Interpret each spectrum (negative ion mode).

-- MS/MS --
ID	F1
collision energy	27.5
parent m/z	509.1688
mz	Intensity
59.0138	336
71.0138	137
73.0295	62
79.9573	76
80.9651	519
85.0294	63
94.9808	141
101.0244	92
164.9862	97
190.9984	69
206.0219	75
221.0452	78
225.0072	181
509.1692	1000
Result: Ion C21H33O12S-, likely [M-H]- of C21H34O12S; structure open.
Fragment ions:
  509.1692 = precursor
  225.0072 = C6H9O7S-
  221.0452 = C11H9O5-
  206.0219 = C10H6O5-•
  164.9862 = C4H5O5S-
  101.0244 = C4H5O3-
  94.9808 = CH3O3S-
  85.0294 = C4H5O2-
  80.9651 = HO3S-
  73.0295 = C3H5O2-
  71.0138 = C3H3O2-
  59.0138 = C2H3O2-
Possible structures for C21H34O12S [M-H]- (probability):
  CC1CCC2C(C)C(OC3OC(CS(=O)(=O)O)C(O)C(O)C3O)OC3OC4(C)CCC1C32OO4 (in silico): 0.09
  CC(C)CC(=O)OC1OC=C(COC2OC(CS(=O)(=O)O)C(O)C(O)C2O)C2CCC(CO)C12 (in silico): 0.03
  not listed: 0.88

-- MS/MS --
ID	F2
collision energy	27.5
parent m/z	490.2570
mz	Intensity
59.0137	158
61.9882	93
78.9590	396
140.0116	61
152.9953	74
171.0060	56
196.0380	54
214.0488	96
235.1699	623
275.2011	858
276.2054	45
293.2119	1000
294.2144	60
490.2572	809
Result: Composition C23H41NO8P-; not identified further.

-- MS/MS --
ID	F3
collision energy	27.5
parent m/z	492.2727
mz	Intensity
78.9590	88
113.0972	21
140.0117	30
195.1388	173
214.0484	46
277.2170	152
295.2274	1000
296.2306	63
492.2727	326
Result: Composition C23H43NO8P-; not identified further.

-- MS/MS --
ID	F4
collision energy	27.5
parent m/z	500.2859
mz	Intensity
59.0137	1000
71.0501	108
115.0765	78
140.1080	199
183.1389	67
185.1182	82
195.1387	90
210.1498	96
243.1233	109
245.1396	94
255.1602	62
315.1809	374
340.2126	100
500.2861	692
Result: Ion C25H42NO9-, likely [M-H]- of C25H43NO9; structure open.
Fragment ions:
  500.2861 = precursor
  340.2126 = C18H30NO5-
  255.1602 = C14H23O4-
  245.1396 = C12H21O5-
  210.1498 = C12H20NO2-
  195.1387 = C12H19O2-
  185.1182 = C10H17O3-
  183.1389 = C11H19O2-
  140.1080 = C8H14NO-
  115.0765 = C6H11O2-
  71.0501 = C4H7O-
  59.0137 = C2H3O2-

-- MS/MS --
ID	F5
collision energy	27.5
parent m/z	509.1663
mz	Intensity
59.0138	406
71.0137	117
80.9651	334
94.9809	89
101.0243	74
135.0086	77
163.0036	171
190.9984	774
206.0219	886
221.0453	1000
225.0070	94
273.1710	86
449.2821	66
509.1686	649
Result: Ion C24H29O12-, likely [M-H]- of C24H30O12; structure open.
Fragment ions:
  509.1686 = precursor
  221.0453 = C11H9O5-
  206.0219 = C10H6O5-•
  101.0243 = C4H5O3-
  71.0137 = C3H3O2-
  59.0138 = C2H3O2-

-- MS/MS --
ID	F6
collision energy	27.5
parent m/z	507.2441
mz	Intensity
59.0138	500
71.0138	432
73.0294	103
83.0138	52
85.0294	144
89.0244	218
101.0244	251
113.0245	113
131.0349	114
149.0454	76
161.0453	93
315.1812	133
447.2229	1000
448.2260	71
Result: Ion C23H39O12-, likely [M+CH3COO]- of C21H36O10; structure open.
Fragment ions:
  315.1812 = C16H27O6-
  161.0453 = C6H9O5-
  149.0454 = C5H9O5-
  131.0349 = C5H7O4-
  113.0245 = C5H5O3-
  101.0244 = C4H5O3-
  89.0244 = C3H5O3-
  85.0294 = C4H5O2-
  83.0138 = C4H3O2-
  73.0294 = C3H5O2-
  71.0138 = C3H3O2-
  59.0138 = C2H3O2-

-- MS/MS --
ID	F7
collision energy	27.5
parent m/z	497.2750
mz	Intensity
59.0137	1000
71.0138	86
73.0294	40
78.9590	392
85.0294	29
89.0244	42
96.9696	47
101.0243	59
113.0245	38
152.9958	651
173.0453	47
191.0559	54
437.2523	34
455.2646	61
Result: Ion formula probably C26H41O9-.

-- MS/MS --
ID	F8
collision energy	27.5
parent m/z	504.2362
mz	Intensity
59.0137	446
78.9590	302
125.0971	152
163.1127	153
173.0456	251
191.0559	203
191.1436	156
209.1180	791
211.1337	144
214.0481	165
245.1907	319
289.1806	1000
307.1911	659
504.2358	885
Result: By mass alone: 125.0971 C8H13O-, 59.0137 C2H3O2-. Formula: undetermined. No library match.

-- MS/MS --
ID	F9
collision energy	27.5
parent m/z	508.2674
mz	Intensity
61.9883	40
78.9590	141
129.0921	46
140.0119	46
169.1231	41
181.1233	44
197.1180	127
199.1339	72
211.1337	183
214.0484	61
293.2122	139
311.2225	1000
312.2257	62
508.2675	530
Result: Tentatively the lipid LPE 18:2;O2 (C23H44NO9P, [M-H]-).
Fragment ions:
  508.2675 = precursor
  311.2225 = C18H31O4-
  293.2122 = C18H29O3-
  214.0484 = C5H13NO6P-
  211.1337 = C12H19O3-
  199.1339 = C11H19O3-
  197.1180 = C11H17O3-
  181.1233 = C11H17O2-
  169.1231 = C10H17O2-
  140.0119 = C2H7NO4P-
  129.0921 = C7H13O2-
  78.9590 = O3P-

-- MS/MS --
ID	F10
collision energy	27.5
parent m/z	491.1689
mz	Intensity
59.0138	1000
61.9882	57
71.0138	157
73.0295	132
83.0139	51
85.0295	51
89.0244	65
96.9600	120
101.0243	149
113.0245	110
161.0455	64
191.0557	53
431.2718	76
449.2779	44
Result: Ion formula probably C22H32ClO10-.
Fragment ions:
  191.0557 = C7H11O6-
  161.0455 = C6H9O5-
  113.0245 = C5H5O3-
  101.0243 = C4H5O3-
  89.0244 = C3H5O3-
  85.0295 = C4H5O2-
  83.0139 = C4H3O2-
  73.0295 = C3H5O2-
  71.0138 = C3H3O2-
  59.0138 = C2H3O2-

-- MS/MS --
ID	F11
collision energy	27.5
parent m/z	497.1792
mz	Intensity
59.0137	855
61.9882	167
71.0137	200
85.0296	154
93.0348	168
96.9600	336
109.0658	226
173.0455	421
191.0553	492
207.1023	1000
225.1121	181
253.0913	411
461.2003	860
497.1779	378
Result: By mass alone: 109.0658 C7H9O-, 93.0348 C6H5O-, 85.0296 C4H5O2-, 71.0137 C3H3O2-, 59.0137 C2H3O2-. Formula: undetermined. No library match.

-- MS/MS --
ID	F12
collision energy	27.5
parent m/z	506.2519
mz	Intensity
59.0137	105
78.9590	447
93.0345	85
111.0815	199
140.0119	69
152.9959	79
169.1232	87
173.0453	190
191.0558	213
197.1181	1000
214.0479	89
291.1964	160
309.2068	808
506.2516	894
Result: By mass alone: 111.0815 C7H11O-, 93.0345 C6H5O-, 59.0137 C2H3O2-. Formula: undetermined. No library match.

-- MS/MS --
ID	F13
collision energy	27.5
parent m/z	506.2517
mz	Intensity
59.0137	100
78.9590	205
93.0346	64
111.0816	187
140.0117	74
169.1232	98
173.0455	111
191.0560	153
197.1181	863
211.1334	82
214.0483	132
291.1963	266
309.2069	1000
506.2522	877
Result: By mass alone: 111.0816 C7H11O-, 93.0346 C6H5O-, 59.0137 C2H3O2-. Formula: undetermined. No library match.

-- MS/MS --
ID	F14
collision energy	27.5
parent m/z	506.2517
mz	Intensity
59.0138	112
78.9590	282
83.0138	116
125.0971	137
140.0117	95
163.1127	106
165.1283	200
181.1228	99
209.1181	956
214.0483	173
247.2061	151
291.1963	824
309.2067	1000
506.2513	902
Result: Composition C23H41NO9P-; not identified further. Likely class: Glycerophospholipids.
Fragment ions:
  506.2513 = precursor
  291.1963 = C18H27O3-
  214.0483 = C5H13NO6P-
  209.1181 = C12H17O3-
  165.1283 = C11H17O-
  163.1127 = C11H15O-
  140.0117 = C2H7NO4P-
  125.0971 = C8H13O-
  83.0138 = C4H3O2-
  78.9590 = O3P-
  59.0138 = C2H3O2-

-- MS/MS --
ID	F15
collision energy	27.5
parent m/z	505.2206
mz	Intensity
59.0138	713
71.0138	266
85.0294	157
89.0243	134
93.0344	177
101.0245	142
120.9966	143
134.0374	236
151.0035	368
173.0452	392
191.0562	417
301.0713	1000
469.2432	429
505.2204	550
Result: By mass alone: 101.0245 C4H5O3-, 93.0344 C6H5O-, 89.0243 C3H5O3-, 85.0294 C4H5O2-, 71.0138 C3H3O2-, 59.0138 C2H3O2-. Formula: undetermined. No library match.

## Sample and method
Species named by the depositors: Calystegia hederacea
Mass spectrometer: Q Exactive
Data set: Reference metabolome of Calystegia hederacea, several tissues, redundant spectra removed
